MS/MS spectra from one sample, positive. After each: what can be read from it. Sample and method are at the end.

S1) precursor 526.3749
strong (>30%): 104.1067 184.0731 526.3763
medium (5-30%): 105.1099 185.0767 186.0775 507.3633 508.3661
Ion formula probably C26H55NO7P+. The selected precursor is its M+2 isotope peak. tR 546 s.

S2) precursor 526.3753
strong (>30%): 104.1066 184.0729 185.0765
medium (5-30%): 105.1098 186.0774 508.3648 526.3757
Ion formula probably C26H55NO7P+. The selected precursor is its M+2 isotope peak. tR 554 s.

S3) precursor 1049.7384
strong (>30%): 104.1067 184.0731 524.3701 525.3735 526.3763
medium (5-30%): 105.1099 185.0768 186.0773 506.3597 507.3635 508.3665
Composition C52H109N2O14P2+; not identified further. The selected precursor is its M+2 isotope peak. tR 552 s.

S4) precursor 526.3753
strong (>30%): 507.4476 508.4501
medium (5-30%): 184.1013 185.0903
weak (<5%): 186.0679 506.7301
Ion formula probably C26H55NO7P+. The selected precursor is its M+2 isotope peak. tR 554 s.

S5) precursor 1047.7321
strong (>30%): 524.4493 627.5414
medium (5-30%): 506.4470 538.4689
Composition C52H109N2O14P2+; not identified further. This scan alone may not settle the call. Much of the strong signal is not assigned to this ion. tR 549 s.

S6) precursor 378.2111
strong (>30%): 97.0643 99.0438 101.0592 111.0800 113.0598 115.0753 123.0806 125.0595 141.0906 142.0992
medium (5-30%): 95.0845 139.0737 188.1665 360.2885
Ion formula probably C17H32NO8+. The call may need more than this one scan. tR 554 s.

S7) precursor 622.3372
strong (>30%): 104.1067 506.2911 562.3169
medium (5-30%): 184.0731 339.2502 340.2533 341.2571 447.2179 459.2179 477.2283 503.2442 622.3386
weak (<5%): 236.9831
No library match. No formula scored well. Mass differences fit C2H4O2 to 562.3169. By mass alone: 104.1067 C5H14NO+. Often a marker: 104.1067 (choline); isomers are possible. tR 555 s.

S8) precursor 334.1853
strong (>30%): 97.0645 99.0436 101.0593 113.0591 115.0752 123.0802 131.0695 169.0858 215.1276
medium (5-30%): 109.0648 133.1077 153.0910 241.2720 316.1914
Ion formula probably C15H28NO7+. The call may need more than this one scan. tR 559 s.

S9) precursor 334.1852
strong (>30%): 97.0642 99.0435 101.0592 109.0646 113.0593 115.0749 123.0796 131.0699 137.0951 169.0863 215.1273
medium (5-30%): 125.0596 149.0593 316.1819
Ion formula probably C15H28NO7+. The call may need more than this one scan. tR 538 s.

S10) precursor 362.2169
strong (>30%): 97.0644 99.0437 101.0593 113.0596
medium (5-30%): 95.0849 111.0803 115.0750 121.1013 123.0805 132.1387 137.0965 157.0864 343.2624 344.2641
Fragment formulas: 113.0596 C6H9O2+, 99.0437 C5H7O2+, 97.0644 C6H9O+. C17H32NO7+; most likely C17H28O7 as [M+NH4]+. No structure assigned. tR 568 s.

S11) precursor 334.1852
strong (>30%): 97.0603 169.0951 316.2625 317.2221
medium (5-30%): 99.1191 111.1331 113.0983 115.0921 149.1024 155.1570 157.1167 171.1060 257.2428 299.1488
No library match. No formula scored well. Mass differences fit H2O + NH3 to 299.1488. tR 539 s.

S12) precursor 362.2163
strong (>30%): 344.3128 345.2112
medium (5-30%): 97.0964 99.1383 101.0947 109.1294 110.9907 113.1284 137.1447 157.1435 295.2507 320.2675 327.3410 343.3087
Composition C17H32NO7+; not identified further. This scan alone may not settle the call. tR 559 s.

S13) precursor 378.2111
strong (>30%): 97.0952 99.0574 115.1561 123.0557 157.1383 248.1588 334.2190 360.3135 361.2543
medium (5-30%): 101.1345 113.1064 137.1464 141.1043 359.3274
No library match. No formula scored well. By mass alone: 113.1064 C6H13N2+. tR 555 s.

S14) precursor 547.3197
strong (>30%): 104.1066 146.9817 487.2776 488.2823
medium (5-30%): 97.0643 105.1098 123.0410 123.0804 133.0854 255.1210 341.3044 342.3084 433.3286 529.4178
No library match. No formula scored well. By mass alone: 123.0804 C8H11O+, 104.1066 C5H14NO+. Often a marker: 104.1066 (choline); isomers are possible. tR 541 s.

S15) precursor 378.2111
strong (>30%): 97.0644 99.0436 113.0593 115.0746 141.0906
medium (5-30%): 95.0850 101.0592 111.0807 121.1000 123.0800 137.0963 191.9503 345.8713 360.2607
Ion formula probably C17H32NO8+. The call may need more than this one scan. tR 565 s.

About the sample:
Instrument: LTQ Velos ETD
Method: LC-MS/MS lipidomics positive mode
Run type: pooled QC
Title: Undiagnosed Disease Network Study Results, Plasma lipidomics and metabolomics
